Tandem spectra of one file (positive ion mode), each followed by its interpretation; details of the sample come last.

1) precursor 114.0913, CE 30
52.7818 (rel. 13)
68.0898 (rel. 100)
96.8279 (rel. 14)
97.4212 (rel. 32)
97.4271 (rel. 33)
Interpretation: Best ion formula, uncertain: C6H12NO+. A better scan would help confirm this. Some main peaks are unassigned, so the spectrum may be mixed. RT = 14.4 min

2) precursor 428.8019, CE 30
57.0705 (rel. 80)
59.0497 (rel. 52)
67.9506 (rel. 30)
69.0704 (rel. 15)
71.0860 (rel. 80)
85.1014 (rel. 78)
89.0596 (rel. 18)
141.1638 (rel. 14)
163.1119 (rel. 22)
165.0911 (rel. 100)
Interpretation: By mass alone: 163.1119 C11H15O+, 141.1638 C10H21+, 89.0596 C4H9O2+, 85.1014 C6H13+, 71.0860 C5H11+, 69.0704 C5H9+, 59.0497 C3H7O+, 57.0705 C4H9+. Commonly read as 89.0596 (polyethylene glycol unit), though other structures fit. The spectrum may be mixed. RT = 14.4 min

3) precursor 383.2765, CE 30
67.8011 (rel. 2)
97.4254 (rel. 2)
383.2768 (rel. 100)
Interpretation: Composition C20H40NaO5+; not identified further. Another ion of the same compound would help confirm this. RT = 14.4 min

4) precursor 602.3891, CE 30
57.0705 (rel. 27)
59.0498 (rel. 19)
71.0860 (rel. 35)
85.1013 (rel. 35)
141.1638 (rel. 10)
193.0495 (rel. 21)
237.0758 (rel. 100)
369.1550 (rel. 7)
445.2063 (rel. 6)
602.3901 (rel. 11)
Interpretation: Best ion formula, uncertain: C31H56NO10+. (p = 0.54). RT = 14.4 min.
Fragment ions: 602.3901 precursor; 445.2063 C21H33O10+ (loss of C10H23N); 237.0758 C12H13O5+; 193.0495 C10H9O4+; 141.1638 C10H21+; 85.1013 C6H13+; 71.0860 C5H11+; 59.0498 C3H7O+; 57.0705 C4H9+

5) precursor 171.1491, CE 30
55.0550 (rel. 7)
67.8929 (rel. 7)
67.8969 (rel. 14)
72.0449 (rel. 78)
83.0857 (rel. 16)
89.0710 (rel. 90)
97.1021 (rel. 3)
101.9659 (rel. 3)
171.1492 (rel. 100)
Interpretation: C9H19N2O+; most likely C9H18N2O as [M+H]+. No structure assigned. (p = 0.89). RT = 14.4 min.
Fragment ions: 171.1492 precursor; 89.0710 C3H9N2O+ (loss of C6H10); 83.0857 C6H11+ (loss of C3H8N2O); 72.0449 C3H6NO+ (loss of C6H13N); 55.0550 C4H7+ (loss of C5H12N2O)
Ranked candidates for C9H18N2O [M+H]+: 3-Cyclohexyl-1,1-dimethylurea, CN(C)C(=O)NC1CCCCC1: 28%; none of these: 72%

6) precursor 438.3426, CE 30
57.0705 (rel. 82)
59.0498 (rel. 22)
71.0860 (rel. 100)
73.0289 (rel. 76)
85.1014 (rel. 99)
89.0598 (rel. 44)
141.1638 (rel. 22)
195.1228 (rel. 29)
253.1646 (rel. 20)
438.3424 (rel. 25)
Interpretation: C22H48NO7+; most likely C22H44O7 as [M+NH4]+. No structure assigned. (p = 0.76). RT = 14.5 min.
Fragment ions: 438.3424 precursor; 253.1646 C11H25O6+ (loss of C11H23NO); 195.1228 C8H19O5+; 141.1638 C10H21+; 89.0598 C4H9O2+; 85.1014 C6H13+; 73.0289 C3H5O2+; 71.0860 C5H11+; 59.0498 C3H7O+; 57.0705 C4H9+

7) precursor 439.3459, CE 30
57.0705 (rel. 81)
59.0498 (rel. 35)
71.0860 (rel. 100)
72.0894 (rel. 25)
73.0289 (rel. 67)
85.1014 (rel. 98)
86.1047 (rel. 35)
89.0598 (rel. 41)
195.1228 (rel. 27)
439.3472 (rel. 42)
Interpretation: C22H48NO7+; most likely C22H44O7 as [M+NH4]+. No structure assigned. What was isolated is the M+1 isotope of that ion. (p = 0.81). RT = 14.5 min

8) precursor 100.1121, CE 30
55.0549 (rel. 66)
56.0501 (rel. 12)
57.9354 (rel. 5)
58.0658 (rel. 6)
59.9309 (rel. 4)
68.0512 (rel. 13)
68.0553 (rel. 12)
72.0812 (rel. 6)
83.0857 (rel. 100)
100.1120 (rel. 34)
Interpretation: C6H14N+; most likely C6H13N as [M+H]+. No structure assigned. Likely class: Organonitrogen compounds. (p = 0.85) The spectrum may be mixed. RT = 14.5 min.
Fragment ions: 100.1120 precursor; 83.0857 C6H11+ (loss of NH3); 72.0812 C4H10N+ (loss of C2H4); 58.0658 C3H8N+ (loss of C3H6); 56.0501 C3H6N+ (loss of C3H8); 55.0549 C4H7+ (loss of C2H7N)
Ranked candidates for C6H13N [M+H]+: Cyclohexylamine, NC1CCCCC1: 12%; 2,2,3,3-tetramethylaziridine, CC1(C)NC1(C)C: 4%; none of these: 84%

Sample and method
Acquired on: Thermo Scientific Q Exactive Plus
Repository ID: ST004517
